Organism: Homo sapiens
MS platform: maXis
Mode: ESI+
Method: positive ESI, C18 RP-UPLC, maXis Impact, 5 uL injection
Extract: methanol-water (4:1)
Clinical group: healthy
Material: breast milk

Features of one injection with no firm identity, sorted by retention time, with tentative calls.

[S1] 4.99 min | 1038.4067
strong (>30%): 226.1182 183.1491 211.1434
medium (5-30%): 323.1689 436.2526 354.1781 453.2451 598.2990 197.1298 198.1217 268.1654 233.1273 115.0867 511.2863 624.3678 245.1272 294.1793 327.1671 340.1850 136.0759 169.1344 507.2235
Low-mass fragments fit 169.1344 C9H17N2O+, 136.0759 C8H10NO+, 115.0867 C5H11N2O+.

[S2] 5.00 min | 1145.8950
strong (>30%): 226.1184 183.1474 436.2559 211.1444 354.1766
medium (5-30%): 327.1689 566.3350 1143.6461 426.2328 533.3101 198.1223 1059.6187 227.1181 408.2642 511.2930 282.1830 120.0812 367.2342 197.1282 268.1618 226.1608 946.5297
Low-mass fragments fit 120.0812 C8H10N+. Commonly read as 120.0812 (phenylalanine immonium), though other structures fit.

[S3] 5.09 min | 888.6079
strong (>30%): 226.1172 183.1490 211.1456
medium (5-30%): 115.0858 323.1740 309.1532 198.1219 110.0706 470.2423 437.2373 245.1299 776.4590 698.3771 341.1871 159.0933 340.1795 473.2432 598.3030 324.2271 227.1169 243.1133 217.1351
Low-mass fragments fit 115.0858 C5H11N2O+, 110.0706 C5H8N3+. Commonly read as 110.0706 (histidine immonium), though other structures fit.

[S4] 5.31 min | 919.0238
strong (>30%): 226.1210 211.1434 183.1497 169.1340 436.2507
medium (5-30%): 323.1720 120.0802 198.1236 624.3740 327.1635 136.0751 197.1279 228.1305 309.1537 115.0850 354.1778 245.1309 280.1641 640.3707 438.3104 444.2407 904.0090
Low-mass fragments fit 169.1340 C9H17N2O+, 120.0802 C8H10N+. Commonly read as 120.0802 (phenylalanine immonium), though other structures fit.
